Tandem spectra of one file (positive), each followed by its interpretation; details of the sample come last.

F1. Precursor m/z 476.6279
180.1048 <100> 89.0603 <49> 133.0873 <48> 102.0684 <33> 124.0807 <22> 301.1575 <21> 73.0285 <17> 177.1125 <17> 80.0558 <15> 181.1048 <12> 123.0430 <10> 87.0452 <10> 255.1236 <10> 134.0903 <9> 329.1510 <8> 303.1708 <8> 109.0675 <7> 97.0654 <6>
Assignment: By mass alone: 89.0603 C4H9O2+, 87.0452 C4H7O2+, 73.0285 C3H5O2+. Possible markers: 89.0603 (polyethylene glycol unit). It comes off at 4.6 min.

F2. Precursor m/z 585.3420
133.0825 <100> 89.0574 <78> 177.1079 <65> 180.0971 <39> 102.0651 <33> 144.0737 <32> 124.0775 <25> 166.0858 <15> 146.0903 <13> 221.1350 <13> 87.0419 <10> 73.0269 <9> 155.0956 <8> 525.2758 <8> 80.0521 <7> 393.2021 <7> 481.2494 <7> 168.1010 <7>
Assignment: By mass alone: 146.0903 C5H12N3O2+, 73.0269 C3H5O2+. It comes off at 4.7 min.

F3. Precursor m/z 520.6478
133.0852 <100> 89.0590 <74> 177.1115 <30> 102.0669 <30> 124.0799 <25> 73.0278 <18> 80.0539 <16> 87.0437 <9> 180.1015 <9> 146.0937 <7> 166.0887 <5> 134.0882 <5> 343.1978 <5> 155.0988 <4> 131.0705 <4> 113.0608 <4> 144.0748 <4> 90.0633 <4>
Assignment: By mass alone: 89.0590 C4H9O2+, 87.0437 C4H7O2+, 73.0278 C3H5O2+. Possible markers: 89.0590 (polyethylene glycol unit). It comes off at 4.6 min.

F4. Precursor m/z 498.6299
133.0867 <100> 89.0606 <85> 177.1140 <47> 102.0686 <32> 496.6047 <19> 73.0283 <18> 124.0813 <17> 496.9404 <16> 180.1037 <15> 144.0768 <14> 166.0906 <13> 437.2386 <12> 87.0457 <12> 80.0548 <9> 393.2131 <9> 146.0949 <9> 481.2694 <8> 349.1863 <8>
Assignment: By mass alone: 89.0606 C4H9O2+, 73.0283 C3H5O2+. Possible markers: 89.0606 (polyethylene glycol unit). It comes off at 4.5 min.

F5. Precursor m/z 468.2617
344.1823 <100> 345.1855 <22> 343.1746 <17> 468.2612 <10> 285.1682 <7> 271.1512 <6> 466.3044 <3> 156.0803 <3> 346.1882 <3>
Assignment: Unknown. It comes off at 4.3 min.

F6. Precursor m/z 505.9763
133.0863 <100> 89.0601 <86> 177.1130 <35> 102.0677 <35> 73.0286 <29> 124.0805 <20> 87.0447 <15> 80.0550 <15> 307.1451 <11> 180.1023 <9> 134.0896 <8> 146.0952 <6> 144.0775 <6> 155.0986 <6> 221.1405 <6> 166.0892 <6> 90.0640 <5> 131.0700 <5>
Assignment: By mass alone: 89.0601 C4H9O2+, 87.0447 C4H7O2+, 73.0286 C3H5O2+. Possible markers: 89.0601 (polyethylene glycol unit). It comes off at 4.6 min.

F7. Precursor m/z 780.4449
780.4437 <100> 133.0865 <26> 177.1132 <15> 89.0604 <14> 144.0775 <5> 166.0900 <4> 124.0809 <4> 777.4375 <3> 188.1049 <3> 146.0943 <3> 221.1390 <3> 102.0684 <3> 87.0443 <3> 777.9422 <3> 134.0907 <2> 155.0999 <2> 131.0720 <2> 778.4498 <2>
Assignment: By mass alone: 89.0604 C4H9O2+, 87.0443 C4H7O2+. Possible markers: 89.0604 (polyethylene glycol unit). It comes off at 4.6 min.

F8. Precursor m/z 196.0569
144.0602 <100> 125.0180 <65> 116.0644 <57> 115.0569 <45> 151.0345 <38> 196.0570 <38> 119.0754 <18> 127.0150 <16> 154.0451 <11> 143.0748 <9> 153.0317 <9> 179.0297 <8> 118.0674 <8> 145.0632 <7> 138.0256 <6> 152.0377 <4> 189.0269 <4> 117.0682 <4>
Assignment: Neutral losses: C2H2O to 154.0451, CH3NO to 151.0345. It comes off at 4.1 min.

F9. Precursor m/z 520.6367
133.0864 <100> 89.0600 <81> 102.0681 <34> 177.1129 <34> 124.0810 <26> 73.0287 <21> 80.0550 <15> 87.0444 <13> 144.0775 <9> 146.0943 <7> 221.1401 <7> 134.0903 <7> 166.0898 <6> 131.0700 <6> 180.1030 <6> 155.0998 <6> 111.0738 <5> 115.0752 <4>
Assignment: By mass alone: 89.0600 C4H9O2+, 87.0444 C4H7O2+, 73.0287 C3H5O2+. Possible markers: 89.0600 (polyethylene glycol unit). It comes off at 4.6 min.

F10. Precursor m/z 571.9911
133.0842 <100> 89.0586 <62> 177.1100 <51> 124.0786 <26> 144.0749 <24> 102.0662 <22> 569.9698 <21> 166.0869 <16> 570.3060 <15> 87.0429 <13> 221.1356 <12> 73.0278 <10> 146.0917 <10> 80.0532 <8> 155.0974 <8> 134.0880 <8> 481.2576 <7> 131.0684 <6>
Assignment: By mass alone: 144.0749 C5H10N3O2+, 89.0586 C4H9O2+, 87.0429 C4H7O2+, 73.0278 C3H5O2+. Possible markers: 89.0586 (polyethylene glycol unit). It comes off at 4.6 min.

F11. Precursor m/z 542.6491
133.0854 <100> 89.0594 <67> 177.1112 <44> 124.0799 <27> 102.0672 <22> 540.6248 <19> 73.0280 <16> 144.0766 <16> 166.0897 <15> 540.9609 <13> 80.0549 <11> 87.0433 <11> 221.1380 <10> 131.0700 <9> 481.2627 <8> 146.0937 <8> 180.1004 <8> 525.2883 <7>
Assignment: By mass alone: 89.0594 C4H9O2+, 87.0433 C4H7O2+, 73.0280 C3H5O2+. Possible markers: 89.0594 (polyethylene glycol unit). It comes off at 4.6 min.

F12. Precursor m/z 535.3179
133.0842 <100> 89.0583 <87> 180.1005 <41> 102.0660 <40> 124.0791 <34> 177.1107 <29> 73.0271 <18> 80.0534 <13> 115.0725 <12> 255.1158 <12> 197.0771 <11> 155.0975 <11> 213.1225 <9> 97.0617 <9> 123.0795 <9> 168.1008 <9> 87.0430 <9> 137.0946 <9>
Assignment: By mass alone: 89.0583 C4H9O2+, 87.0430 C4H7O2+, 73.0271 C3H5O2+. Possible markers: 89.0583 (polyethylene glycol unit). It comes off at 4.6 min.

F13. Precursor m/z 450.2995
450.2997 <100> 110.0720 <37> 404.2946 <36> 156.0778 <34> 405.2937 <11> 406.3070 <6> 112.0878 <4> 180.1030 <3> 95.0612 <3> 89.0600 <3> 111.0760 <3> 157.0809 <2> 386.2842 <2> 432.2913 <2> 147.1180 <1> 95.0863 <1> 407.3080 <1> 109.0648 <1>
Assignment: Neutral losses: CO2 to 406.3070, CH2O2 to 404.2946. By mass alone: 95.0612 C5H7N2+, 89.0600 C4H9O2+. It comes off at 4.5 min.

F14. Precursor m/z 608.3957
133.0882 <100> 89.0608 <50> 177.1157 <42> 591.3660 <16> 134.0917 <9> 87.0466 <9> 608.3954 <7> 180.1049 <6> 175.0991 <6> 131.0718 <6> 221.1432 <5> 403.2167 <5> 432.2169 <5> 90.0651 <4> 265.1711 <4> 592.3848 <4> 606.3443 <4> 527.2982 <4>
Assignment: Neutral losses: NH3 to 591.3660. By mass alone: 89.0608 C4H9O2+. Possible markers: 89.0608 (polyethylene glycol unit). It comes off at 3.9 min.

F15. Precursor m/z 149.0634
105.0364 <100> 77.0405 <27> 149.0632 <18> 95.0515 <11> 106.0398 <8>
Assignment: Formula candidates: C6H13O2S+ (65% of fragment height). If right, neutral C6H12O2S, [M+H]+. Assuming C6H13O2S+: fragment formulas: 105.0364 C4H9OS+, 77.0405 C3H9S+. It comes off at 4.2 min.

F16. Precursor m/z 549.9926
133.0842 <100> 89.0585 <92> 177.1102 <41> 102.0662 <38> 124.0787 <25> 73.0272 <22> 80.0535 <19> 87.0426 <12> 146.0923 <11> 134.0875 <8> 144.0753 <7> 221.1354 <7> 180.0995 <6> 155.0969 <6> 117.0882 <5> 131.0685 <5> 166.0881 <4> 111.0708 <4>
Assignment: By mass alone: 89.0585 C4H9O2+, 87.0426 C4H7O2+, 73.0272 C3H5O2+. Possible markers: 89.0585 (polyethylene glycol unit). It comes off at 4.6 min.

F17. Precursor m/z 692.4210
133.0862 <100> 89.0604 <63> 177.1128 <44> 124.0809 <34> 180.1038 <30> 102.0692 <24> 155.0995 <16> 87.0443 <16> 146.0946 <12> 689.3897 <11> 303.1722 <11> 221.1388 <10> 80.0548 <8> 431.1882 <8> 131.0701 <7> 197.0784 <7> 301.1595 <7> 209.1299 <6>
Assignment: By mass alone: 89.0604 C4H9O2+, 87.0443 C4H7O2+. Possible markers: 89.0604 (polyethylene glycol unit). It comes off at 4.5 min.

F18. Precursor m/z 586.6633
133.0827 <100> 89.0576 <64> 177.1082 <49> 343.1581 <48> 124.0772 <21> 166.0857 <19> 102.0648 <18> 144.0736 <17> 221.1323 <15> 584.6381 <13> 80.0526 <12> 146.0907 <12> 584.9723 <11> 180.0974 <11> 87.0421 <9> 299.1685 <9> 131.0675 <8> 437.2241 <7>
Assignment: By mass alone: 146.0907 C5H12N3O2+, 87.0421 C4H7O2+. It comes off at 4.7 min.

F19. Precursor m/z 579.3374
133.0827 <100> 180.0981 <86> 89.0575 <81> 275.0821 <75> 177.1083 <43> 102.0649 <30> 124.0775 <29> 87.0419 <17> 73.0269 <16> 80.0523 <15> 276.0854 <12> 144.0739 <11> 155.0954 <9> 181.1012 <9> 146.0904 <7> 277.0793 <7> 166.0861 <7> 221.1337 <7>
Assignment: By mass alone: 146.0904 C5H12N3O2+, 73.0269 C3H5O2+. It comes off at 4.6 min.

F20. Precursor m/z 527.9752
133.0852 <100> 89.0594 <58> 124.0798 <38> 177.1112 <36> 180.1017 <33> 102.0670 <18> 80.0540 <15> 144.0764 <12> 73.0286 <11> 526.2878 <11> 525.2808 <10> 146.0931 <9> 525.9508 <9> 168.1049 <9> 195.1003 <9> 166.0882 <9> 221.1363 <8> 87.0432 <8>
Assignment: By mass alone: 89.0594 C4H9O2+, 87.0432 C4H7O2+, 73.0286 C3H5O2+. Possible markers: 89.0594 (polyethylene glycol unit). It comes off at 4.6 min.

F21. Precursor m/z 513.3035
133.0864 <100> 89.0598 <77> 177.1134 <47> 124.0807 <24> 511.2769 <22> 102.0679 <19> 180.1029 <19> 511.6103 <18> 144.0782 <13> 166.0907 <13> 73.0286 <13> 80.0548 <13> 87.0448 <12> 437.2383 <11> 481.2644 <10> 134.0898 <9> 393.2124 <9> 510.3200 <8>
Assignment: By mass alone: 89.0598 C4H9O2+, 87.0448 C4H7O2+, 73.0286 C3H5O2+. Possible markers: 89.0598 (polyethylene glycol unit). It comes off at 4.6 min.

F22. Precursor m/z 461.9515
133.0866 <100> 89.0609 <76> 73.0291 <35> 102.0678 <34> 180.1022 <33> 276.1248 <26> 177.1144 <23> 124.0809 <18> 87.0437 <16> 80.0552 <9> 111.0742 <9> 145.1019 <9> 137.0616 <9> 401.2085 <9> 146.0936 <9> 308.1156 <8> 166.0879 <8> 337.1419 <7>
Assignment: By mass alone: 89.0609 C4H9O2+, 87.0437 C4H7O2+, 73.0291 C3H5O2+. Possible markers: 89.0609 (polyethylene glycol unit). It comes off at 4.5 min.

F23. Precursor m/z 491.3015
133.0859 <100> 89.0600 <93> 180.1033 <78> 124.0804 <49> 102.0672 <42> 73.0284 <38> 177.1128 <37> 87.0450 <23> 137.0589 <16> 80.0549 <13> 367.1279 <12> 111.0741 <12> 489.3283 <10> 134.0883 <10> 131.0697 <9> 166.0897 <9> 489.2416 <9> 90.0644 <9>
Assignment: By mass alone: 89.0600 C4H9O2+, 87.0450 C4H7O2+, 73.0284 C3H5O2+. Possible markers: 89.0600 (polyethylene glycol unit). It comes off at 4.6 min.

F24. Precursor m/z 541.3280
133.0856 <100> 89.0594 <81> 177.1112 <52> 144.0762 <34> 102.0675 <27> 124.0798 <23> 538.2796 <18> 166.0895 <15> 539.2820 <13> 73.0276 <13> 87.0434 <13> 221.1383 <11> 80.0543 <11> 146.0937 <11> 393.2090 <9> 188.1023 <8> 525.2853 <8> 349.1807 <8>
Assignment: By mass alone: 89.0594 C4H9O2+, 87.0434 C4H7O2+, 73.0276 C3H5O2+. Possible markers: 89.0594 (polyethylene glycol unit). It comes off at 4.6 min.

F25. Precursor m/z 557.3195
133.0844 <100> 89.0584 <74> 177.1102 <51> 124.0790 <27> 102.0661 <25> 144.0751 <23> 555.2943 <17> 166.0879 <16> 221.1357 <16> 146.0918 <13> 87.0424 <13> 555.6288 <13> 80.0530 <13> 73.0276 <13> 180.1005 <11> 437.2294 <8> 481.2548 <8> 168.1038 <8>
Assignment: By mass alone: 89.0584 C4H9O2+, 87.0424 C4H7O2+, 73.0276 C3H5O2+. Possible markers: 89.0584 (polyethylene glycol unit). It comes off at 4.6 min.

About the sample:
Source: Homo sapiens
Mass spectrometer: maXis
Sample: method: C18 RP-UHPLC, positive ESI, Bruker maXis Impact HD; material: feces (swab extract); extract: 90% ethanol, resuspended in 50% methanol
Data set: feeding study
Tags: human, fecal, swab wash test
